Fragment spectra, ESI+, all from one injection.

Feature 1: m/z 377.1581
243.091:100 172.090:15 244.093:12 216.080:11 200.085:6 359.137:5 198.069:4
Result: Tentative formulas, best first: C15H25N2O9+ (score 0.15, explains 89%). RT 3.1 min.

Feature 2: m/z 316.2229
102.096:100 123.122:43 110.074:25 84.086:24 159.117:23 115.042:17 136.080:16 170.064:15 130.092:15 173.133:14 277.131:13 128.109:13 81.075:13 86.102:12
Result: Tentative composition C15H30N3O4+. A better scan would help confirm this. Some main peaks are unassigned, so the spectrum may be mixed. RT 3.0 min.

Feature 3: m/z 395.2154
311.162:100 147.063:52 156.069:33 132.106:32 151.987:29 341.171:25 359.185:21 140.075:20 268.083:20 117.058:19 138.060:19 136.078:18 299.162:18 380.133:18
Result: Likely calcium adduct ion: CaC15H37N3O4S+. Confidence 0.63. RT 1.7 min.

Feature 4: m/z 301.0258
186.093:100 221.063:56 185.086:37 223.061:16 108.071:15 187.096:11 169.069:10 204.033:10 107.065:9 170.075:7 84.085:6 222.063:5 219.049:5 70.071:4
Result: Tentative formulas, best first: C12H14ClN2OS2+ (score 0.22, explains 67%). RT 1.4 min.

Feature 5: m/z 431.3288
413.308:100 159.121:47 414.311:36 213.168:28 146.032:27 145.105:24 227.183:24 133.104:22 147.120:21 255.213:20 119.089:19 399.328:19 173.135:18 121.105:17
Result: Unknown. RT 4.9 min.

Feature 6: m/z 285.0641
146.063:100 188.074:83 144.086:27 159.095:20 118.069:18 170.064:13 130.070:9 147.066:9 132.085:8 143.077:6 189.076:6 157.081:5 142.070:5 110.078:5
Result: Tentative composition C11H14N2O5P+. Some main peaks are unassigned, so the spectrum may be mixed. RT 1.3 min.

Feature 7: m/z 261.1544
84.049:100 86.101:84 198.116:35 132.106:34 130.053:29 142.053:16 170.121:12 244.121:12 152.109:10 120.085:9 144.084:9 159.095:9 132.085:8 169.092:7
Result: Tentative composition C10H21N4O4+. This spectrum alone may not be enough to confirm it. Some main peaks are unassigned, so the spectrum may be mixed. RT 1.9 min.

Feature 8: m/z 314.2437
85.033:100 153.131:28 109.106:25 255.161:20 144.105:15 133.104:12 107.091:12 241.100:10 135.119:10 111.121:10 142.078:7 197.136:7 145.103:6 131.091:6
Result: Unknown. RT 4.6 min.

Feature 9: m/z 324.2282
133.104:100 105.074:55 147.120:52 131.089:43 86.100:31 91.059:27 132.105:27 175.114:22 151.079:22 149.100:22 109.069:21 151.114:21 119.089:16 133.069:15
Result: Unassigned. RT 3.9 min.

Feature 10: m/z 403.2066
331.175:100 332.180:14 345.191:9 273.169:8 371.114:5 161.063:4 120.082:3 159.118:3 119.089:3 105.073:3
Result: Tentative formulas, best first: C22H31N2O3S+ (score 0.20, explains 75%). RT 4.3 min.

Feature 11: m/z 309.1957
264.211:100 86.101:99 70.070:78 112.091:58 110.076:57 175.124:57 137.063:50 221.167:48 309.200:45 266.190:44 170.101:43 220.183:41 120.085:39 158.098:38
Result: Tentative composition C15H25N4O3+. A better scan would help confirm this. Some main peaks are unassigned, so the spectrum may be mixed. RT 2.9 min.

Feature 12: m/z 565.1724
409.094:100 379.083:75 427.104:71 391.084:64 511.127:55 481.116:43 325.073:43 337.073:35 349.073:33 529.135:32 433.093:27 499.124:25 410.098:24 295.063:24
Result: Tentative formulas, best first: C30H29O11+ (score 0.31, explains 91%). RT 3.3 min.

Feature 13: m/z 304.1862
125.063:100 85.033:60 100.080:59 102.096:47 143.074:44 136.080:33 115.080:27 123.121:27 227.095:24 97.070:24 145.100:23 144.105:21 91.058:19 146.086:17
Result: Not annotated. RT 1.9 min.

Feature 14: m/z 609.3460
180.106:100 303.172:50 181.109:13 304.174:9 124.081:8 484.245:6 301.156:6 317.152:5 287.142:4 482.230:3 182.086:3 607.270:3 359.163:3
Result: Tentative composition C40H46N2NaO2+. Another ion of the same compound would help confirm this. Some main peaks are unassigned, so the spectrum may be mixed. RT 4.7 min.

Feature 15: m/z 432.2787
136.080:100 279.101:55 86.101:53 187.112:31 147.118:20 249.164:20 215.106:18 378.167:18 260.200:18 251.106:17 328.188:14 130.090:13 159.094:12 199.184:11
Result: No annotation. RT 3.8 min.

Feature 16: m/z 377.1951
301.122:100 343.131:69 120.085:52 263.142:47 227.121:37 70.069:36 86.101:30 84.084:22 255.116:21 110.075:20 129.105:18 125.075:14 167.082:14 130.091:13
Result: Composition C16H29N2O8+; not identified further. A better scan would help confirm this. Some main peaks are unassigned, so the spectrum may be mixed. RT 3.0 min.

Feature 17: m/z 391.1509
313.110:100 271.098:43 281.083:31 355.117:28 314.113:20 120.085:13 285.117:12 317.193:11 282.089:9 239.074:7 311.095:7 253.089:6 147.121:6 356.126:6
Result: Likely metal adduct ion. Confidence 0.56. RT 4.1 min.

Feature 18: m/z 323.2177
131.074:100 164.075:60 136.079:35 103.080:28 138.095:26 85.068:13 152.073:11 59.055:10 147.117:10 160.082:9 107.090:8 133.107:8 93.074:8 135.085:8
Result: No annotation. RT 4.0 min.

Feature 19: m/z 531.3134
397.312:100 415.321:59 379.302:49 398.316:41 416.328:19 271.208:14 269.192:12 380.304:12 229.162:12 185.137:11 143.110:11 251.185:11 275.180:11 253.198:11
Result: Tentative composition C27H48O8P+. A better scan would help confirm this. RT 4.7 min.

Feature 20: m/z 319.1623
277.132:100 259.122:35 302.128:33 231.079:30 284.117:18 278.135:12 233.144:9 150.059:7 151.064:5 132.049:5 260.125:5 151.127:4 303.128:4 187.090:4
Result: Likely metal adduct ion. Confidence 0.55. RT 2.9 min.

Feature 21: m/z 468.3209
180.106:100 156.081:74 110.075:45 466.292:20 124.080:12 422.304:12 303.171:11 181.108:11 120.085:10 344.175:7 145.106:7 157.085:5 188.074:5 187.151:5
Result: Tentative composition C28H42N3O3+. A better scan would help confirm this. Some main peaks are unassigned, so the spectrum may be mixed. RT 4.2 min.

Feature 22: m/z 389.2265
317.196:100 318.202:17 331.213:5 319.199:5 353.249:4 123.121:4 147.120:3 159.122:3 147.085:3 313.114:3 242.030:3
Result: Tentative formulas, best first: C22H33N2O2S+ (score 0.09, explains 76%). RT 4.2 min.

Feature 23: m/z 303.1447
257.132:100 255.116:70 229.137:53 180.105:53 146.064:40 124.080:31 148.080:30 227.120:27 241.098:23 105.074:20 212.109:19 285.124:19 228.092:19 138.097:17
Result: No confident match or formula. RT 4.1 min.

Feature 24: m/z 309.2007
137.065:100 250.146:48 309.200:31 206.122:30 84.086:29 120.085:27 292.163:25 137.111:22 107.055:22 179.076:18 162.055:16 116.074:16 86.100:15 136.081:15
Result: Not annotated. RT 2.8 min.

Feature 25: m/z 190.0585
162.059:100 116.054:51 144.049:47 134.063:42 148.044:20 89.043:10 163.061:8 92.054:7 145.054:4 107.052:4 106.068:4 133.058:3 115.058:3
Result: Likely aluminium adduct ion: AlC10H11O2+. Confidence 0.58. RT 2.6 min.

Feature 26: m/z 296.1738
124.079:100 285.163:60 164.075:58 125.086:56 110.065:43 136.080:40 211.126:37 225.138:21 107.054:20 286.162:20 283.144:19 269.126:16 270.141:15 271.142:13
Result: No confident match or formula. RT 4.4 min.

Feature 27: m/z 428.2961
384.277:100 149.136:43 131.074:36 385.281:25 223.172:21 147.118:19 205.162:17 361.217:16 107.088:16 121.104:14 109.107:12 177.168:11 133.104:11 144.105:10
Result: Not annotated. RT 4.3 min.

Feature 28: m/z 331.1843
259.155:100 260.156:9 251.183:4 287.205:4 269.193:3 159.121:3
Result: Tentative formulas, best first: C19H27N2OS+ (score 0.09, explains 64%). RT 3.8 min.

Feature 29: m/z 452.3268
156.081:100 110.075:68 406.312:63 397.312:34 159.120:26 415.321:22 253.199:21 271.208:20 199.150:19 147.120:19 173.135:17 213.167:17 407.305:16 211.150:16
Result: Losses from the precursor: CH3NO to 407.305. RT 4.6 min.

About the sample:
Sample origin: Mus musculus
Instrument: impact
This injection: health: healthy; method: LC-MS C18 positive ESI, maXis Impact; time: day 7 post-infection; treatment: uninfected control; infection phase: post; extract: 50% methanol; latitude and longitude as deposited: 32.84 N, 117.26 W; material: feces
Repository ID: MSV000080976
